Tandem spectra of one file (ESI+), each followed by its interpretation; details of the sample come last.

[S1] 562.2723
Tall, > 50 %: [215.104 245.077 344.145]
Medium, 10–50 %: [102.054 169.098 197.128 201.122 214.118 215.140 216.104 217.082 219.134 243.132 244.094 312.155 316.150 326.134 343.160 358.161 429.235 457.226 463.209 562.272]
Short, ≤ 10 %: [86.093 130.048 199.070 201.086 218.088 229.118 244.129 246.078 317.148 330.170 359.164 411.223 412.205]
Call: Main product ions: 344.145 C14H22N3O7+, 245.077 C9H13N2O6+. Likely formula C23H39N5O11 ([M+H]+, ion C23H40N5O11+). Eluted at 1.2 min.

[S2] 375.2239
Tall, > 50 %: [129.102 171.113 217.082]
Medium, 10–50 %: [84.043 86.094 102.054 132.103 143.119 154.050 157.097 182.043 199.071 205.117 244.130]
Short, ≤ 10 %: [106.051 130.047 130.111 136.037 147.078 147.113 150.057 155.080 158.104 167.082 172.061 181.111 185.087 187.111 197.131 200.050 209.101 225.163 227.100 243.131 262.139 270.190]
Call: Fragments: 217.082 C8H13N2O5+, 171.113 C8H15N2O2+, 129.102 C6H13N2O+. Likely formula C16H30N4O6 ([M+H]+, ion C16H31N4O6+). Eluted at 1.1 min.

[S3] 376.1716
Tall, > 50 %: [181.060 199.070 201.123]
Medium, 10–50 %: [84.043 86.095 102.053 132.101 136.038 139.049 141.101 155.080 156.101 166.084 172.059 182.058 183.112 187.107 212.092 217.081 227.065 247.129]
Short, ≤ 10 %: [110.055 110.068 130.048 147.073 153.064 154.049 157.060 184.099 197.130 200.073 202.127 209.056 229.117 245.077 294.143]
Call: Main product ions: 217.081 C8H13N2O5+, 201.123 C9H17N2O3+, 199.070 C8H11N2O4+, 181.060 C8H9N2O3+, 132.101 C6H14NO2+, 86.095 C5H12N+. [M+H]+ of C15H25N3O8; a weak lead is Glu-Asp-Leu, CC(C)CC(NC(=O)C(CC(=O)O)NC(=O)C(N)CCC(=O)O)C(=O)O or something close to it. Likely class: Polypeptides. Eluted at 0.9 min.
Chance of each structure for C15H25N3O8 [M+H]+: Glu-Asp-Leu, CC(C)CC(NC(=O)C(CC(=O)O)NC(=O)C(N)CCC(=O)O)C(=O)O (0.18); Glu-Asp-Ile, CCC(C)C(NC(=O)C(CC(=O)O)NC(=O)C(N)CCC(=O)O)C(=O)O (0.08); not listed (0.74)

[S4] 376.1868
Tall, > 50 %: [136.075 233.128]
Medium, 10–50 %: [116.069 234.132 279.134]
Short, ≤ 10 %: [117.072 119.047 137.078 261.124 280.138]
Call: Main product ions: 233.128 C13H17N2O2+, 136.075 C8H10NO+, 116.069 C5H10NO2+. [M+H]+ of C19H25N3O5; a weak lead is Pro-Tyr-Pro, O=C(NC(Cc1ccc(O)cc1)C(=O)N1CCCC1C(=O)O)C1CCCN1 or something close to it. Likely class: Polypeptides. Eluted at 1.4 min.
Chance of each structure for C19H25N3O5 [M+H]+: Pro-Tyr-Pro, O=C(NC(Cc1ccc(O)cc1)C(=O)N1CCCC1C(=O)O)C1CCCN1 (0.64); Tyr-Pro-Pro, NC(Cc1ccc(O)cc1)C(=O)N1CCCC1C(=O)N1CCCC1C(=O)O (0.08); not listed (0.28)

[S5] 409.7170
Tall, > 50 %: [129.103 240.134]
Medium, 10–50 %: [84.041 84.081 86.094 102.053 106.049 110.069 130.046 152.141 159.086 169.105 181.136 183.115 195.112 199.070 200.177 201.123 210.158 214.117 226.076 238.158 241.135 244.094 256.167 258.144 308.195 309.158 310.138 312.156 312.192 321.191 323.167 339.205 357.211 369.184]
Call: Small ions: 129.103 C6H13N2O+, 106.049 C3H8NO3+, 84.081 C5H10N+. Often a marker: 84.081 (lysine or pipecolate immonium); isomers are possible. Eluted at 1.3 min.

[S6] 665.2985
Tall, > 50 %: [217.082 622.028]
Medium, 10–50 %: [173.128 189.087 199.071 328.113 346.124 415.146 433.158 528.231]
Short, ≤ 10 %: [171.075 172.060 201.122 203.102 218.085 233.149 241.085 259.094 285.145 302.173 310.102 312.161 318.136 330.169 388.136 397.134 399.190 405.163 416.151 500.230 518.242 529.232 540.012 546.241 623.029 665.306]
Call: Assigned ions: 433.158 C16H25N4O10+, 201.122 C9H17N2O3+, 173.128 C8H17N2O2+, 171.075 C7H11N2O3+. Likely formula C26H44N6O14 ([M+H]+, ion C26H45N6O14+). Likely class: Polypeptides. Eluted at 1.3 min.

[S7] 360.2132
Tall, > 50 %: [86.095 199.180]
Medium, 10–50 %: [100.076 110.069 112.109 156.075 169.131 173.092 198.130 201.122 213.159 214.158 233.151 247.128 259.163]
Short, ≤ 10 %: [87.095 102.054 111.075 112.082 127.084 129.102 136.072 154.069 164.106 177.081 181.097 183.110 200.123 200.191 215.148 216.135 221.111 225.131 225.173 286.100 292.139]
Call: Likely formula C16H29N3O6 ([M+H]+, ion C16H30N3O6+). This scan alone may not settle the call. Eluted at 1.3 min.
Chance of each structure for C16H29N3O6 [M+H]+: Ile-Ile-Asp, CCC(C)C(N)C(=O)NC(C(=O)NC(CC(=O)O)C(=O)O)C(C)CC (0.04); Ile-Leu-Asp, CCC(C)C(N)C(=O)NC(CC(C)C)C(=O)NC(CC(=O)O)C(=O)O (0.04); Leu-Ile-Asp, CCC(C)C(NC(=O)C(N)CC(C)C)C(=O)NC(CC(=O)O)C(=O)O (0.04); Leu-Leu-Asp, CC(C)CC(N)C(=O)NC(CC(C)C)C(=O)NC(CC(=O)O)C(=O)O (0.03); not listed (0.85)

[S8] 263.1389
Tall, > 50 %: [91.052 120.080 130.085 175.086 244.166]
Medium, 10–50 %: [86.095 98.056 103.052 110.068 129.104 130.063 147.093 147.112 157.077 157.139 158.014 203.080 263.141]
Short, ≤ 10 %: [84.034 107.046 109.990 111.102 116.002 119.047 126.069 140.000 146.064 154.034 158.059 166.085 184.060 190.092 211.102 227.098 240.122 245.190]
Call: Likely formula C14H18N2O3 ([M+H]+, ion C14H19N2O3+). This scan alone may not settle the call. Eluted at 1.3 min.

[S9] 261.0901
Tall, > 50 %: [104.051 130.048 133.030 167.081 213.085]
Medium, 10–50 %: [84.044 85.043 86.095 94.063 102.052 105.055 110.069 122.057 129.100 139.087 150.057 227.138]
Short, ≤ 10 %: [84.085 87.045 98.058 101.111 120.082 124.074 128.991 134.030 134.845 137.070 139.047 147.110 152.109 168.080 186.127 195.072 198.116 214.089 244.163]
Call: Fragments: 213.085 C9H13N2O4+, 167.081 C8H11N2O2+, 133.030 C5H9O2S+, 84.044 C4H6NO+. Likely formula C10H16N2O4S ([M+H]+, ion C10H17N2O4S+). Likely class: Carboxylic acids and derivatives. Eluted at 1.1 min.
Chance of each structure for C10H16N2O4S [M+H]+: PyroGlu-Met, CSCCC(NC(=O)C1CCC(=O)N1)C(=O)O (0.36); not listed (0.64)

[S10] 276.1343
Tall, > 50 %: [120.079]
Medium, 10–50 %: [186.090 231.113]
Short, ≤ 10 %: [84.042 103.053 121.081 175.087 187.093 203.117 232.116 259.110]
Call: [M+H]+ of C14H17N3O3; a weak lead is Cyclo(S-Phe-S-Gln), NC(=O)CCC1NC(=O)C(Cc2ccccc2)NC1=O or something close to it. Likely class: Carboxylic acids and derivatives. Eluted at 1.4 min.
Chance of each structure for C14H17N3O3 [M+H]+: Cyclo(S-Phe-S-Gln), NC(=O)CCC1NC(=O)C(Cc2ccccc2)NC1=O (0.66); not listed (0.34)

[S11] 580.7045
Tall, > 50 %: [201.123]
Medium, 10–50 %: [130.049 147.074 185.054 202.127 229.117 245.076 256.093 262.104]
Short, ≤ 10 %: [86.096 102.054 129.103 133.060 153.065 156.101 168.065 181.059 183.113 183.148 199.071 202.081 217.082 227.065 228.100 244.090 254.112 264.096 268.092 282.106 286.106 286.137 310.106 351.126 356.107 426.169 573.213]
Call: Small ions: 147.074 C5H11N2O3+, 86.096 C5H12N+. Eluted at 1.4 min.

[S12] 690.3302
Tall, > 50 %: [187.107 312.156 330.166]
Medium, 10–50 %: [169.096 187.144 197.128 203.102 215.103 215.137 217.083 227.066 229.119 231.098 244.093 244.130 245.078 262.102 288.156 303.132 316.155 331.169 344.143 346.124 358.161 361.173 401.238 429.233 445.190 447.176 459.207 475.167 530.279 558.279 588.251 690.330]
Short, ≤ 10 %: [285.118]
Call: Peaks explained: 588.251 C24H38N5O12+, 475.167 C18H27N4O11+, 215.137 C10H19N2O3+, 197.128 C10H17N2O2+, 187.144 C9H19N2O2+, 187.107 C8H15N2O3+. Likely formula C28H47N7O13 ([M+H]+, ion C28H48N7O13+). Eluted at 1.2 min.

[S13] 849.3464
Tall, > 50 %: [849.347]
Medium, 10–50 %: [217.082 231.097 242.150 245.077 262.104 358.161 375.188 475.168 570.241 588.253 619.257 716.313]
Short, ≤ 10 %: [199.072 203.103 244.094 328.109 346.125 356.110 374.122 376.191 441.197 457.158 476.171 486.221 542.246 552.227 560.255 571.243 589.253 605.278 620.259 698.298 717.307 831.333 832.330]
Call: Fragments: 831.333 C33H51N8O17+, 716.313 C27H50N5O17+, 242.150 C11H20N3O3+, 199.072 C9H7N6+. Tentative composition C33H53N8O18+. Eluted at 1.4 min.

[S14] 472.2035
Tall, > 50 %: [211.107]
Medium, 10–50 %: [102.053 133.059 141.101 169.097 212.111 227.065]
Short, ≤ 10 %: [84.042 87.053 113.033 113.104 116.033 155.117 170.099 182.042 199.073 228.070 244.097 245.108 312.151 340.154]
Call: Assigned ions: 211.107 C10H15N2O3+, 169.097 C8H13N2O2+. Tentative composition C19H30N5O9+. Eluted at 1.3 min.

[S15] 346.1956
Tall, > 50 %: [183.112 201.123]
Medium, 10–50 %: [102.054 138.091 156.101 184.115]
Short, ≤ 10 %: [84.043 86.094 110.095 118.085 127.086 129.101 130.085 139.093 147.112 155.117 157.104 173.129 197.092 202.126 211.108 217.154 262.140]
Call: Main product ions: 201.123 C9H17N2O3+, 183.112 C9H15N2O2+, 173.129 C8H17N2O2+, 156.101 C8H14NO2+, 138.091 C8H12NO+, 102.054 C4H8NO2+. Likely formula C15H27N3O6 ([M+H]+, ion C15H28N3O6+). Eluted at 0.9 min.
Chance of each structure for C15H27N3O6 [M+H]+: Glu-Val-Val, CC(C)C(NC(=O)C(NC(=O)C(N)CCC(=O)O)C(C)C)C(=O)O (0.47); not listed (0.53)

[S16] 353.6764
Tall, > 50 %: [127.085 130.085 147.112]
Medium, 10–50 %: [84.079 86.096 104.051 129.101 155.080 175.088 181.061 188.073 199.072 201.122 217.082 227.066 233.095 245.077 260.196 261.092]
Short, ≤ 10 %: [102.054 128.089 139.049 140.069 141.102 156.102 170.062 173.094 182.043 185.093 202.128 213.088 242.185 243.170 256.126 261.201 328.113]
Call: Small ions: 102.054 C4H8NO2+, 86.096 C5H12N+, 84.079 C5H10N+. Often a marker: 86.096 (leucine or isoleucine immonium), 84.079 (lysine or pipecolate immonium); isomers are possible. Eluted at 1.5 min.

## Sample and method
Organism: Staphylococcus aureus
MS platform: impact
Sample metadata: medium: CA-MHB; method: positive polarity, MS2; strain: D712; time: 0.75 h
Title: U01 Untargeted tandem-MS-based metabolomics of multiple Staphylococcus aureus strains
